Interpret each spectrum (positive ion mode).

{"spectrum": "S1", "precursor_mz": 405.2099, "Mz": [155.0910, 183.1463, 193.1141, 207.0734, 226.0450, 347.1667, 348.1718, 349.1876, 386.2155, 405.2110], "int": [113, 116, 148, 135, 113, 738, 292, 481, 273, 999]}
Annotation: No confident formula. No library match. Eluted at 152 s.

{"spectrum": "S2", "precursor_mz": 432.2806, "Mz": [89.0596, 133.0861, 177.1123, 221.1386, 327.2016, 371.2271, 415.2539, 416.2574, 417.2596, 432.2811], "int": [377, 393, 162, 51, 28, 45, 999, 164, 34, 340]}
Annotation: [M+NH4]+ of C18H38O10, probably Nonaethylene glycol, OCCOCCOCCOCCOCCOCCOCCOCCOCCO. Eluted at 154 s.
Assigned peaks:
  432.2811 precursor
  415.2539 C18H39O10+ loss of NH3
  371.2271 C16H35O9+ from *OCCOCCOCCOCCOCCOCCOCCOCCO
  221.1386 C10H21O5+ from *CCOCCOCCOCCOCCO
  177.1123 C8H17O4+ from *CCOCCOCCOCCO
  133.0861 C6H13O3+ from *CCOCCOCCO
  89.0596 C4H9O2+ from *CCOCCO
Possible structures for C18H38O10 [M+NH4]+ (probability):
  Nonaethylene glycol, OCCOCCOCCOCCOCCOCCOCCOCCOCCO (0.87)
  not listed (0.13)

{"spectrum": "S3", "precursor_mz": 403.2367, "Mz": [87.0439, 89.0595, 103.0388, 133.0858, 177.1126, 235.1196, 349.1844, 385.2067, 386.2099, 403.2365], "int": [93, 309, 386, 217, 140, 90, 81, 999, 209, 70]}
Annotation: Reads as magnesium adduct ion (MgC14H36N4O6Na+). Eluted at 150 s.

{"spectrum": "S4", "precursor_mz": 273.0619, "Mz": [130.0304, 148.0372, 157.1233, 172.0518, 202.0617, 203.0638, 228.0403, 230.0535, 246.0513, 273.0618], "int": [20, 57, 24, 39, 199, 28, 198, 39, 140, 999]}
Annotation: Ion formula probably C12H9N4O4+. This scan alone may not settle the call. Eluted at 144 s.
Assigned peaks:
  273.0618 precursor
  246.0513 C11H8N3O4+ loss of HCN
  228.0403 C11H6N3O3+ loss of CH3NO
  202.0617 C10H8N3O2+ loss of C2HNO2
  148.0372 C6H4N4O+•

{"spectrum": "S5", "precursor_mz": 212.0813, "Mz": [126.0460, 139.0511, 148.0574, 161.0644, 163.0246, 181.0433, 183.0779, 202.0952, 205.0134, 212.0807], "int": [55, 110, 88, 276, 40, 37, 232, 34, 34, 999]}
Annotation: No confident formula. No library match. Eluted at 150 s.

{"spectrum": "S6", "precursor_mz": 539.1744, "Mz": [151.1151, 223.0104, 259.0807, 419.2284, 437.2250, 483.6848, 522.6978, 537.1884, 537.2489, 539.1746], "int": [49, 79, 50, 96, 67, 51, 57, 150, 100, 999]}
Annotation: No confident formula. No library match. Eluted at 143 s.

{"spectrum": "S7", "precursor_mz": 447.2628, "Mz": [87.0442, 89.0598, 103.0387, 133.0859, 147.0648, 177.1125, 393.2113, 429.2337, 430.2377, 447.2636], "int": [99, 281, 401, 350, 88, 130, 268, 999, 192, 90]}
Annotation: Fragments with one fitting formula: 133.0859 C6H13O3+, 103.0387 C4H7O3+, 89.0598 C4H9O2+, 87.0442 C4H7O2+. Commonly read as 133.0859 (polyethylene glycol unit), 89.0598 (polyethylene glycol unit), though other structures fit. No confident formula. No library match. Eluted at 157 s.

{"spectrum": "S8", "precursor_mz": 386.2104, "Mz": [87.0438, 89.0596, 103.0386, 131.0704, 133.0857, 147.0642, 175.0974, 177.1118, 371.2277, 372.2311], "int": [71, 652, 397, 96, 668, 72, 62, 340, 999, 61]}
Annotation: Reads as magnesium adduct ion (MgC13H34N2O9+). Eluted at 150 s.

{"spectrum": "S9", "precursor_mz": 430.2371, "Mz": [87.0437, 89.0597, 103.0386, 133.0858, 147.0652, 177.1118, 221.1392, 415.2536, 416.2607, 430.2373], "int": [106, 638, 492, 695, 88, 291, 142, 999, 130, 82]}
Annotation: Fragments with one fitting formula: 133.0858 C6H13O3+, 103.0386 C4H7O3+, 89.0597 C4H9O2+, 87.0437 C4H7O2+. Commonly read as 133.0858 (polyethylene glycol unit), 89.0597 (polyethylene glycol unit), though other structures fit. No confident formula. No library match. Eluted at 157 s.

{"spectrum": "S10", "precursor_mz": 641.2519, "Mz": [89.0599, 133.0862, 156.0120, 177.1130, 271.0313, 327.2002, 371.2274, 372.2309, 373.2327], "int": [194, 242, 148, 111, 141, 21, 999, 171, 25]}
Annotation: Fragments with one fitting formula: 133.0862 C6H13O3+, 89.0599 C4H9O2+. Commonly read as 133.0862 (polyethylene glycol unit), 89.0599 (polyethylene glycol unit), though other structures fit. No confident formula. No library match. Eluted at 147 s.

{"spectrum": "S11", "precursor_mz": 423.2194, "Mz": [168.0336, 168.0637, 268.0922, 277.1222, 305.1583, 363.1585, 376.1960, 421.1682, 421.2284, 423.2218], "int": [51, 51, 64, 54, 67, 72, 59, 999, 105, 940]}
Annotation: Ion formula probably C26H32ClN2O+. This scan alone may not settle the call. Much of the strong signal is not assigned to this ion. Eluted at 153 s.

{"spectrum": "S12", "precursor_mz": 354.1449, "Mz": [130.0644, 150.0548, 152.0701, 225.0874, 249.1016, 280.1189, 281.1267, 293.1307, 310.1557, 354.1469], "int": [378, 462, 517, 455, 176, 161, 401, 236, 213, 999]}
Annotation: Likely formula C19H19N3O4 ([M+H]+, ion C19H20N3O4+). This scan alone may not settle the call. Eluted at 158 s.
Assigned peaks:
  354.1469 precursor
  310.1557 C18H20N3O2+ loss of CO2
  249.1016 C16H13N2O+
  225.0874 C10H13N2O4+
  152.0701 C8H10NO2+
  150.0548 C8H8NO2+
  130.0644 C9H8N+
Possible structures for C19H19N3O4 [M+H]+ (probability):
  Cc1ncc(CO)c(C2NC(C(=O)O)Cc3c2[nH]c2ccccc32)c1O (0.33)
  Cc1ncc(CO)c(C=NC(Cc2c[nH]c3ccccc23)C(=O)O)c1O (0.07)
  not listed (0.60)

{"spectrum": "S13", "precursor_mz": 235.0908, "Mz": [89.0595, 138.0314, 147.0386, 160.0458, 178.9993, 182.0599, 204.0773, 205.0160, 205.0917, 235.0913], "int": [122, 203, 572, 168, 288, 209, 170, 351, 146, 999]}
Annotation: Fragments with one fitting formula: 89.0595 C4H9O2+. Commonly read as 89.0595 (polyethylene glycol unit), though other structures fit. No confident formula. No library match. Eluted at 156 s.

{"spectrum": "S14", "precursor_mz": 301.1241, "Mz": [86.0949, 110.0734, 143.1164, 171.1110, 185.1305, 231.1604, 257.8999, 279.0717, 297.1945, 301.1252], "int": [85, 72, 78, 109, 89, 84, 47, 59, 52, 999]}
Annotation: No confident formula. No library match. Eluted at 144 s.

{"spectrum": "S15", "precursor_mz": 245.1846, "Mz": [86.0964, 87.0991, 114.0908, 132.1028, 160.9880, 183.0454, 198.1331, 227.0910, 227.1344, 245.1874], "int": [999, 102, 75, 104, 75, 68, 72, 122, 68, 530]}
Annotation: Fragments with one fitting formula: 86.0964 C5H12N+. Commonly read as 86.0964 (leucine or isoleucine immonium), though other structures fit. No confident formula. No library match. Eluted at 144 s.

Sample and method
Organism or sample type: Homo sapiens
Mass spectrometer: maXis
Study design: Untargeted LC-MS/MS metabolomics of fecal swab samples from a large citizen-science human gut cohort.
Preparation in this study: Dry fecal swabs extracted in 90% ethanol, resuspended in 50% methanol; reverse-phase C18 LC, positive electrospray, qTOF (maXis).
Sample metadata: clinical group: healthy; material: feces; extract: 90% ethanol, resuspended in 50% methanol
Study: AmericanGut3K dataset
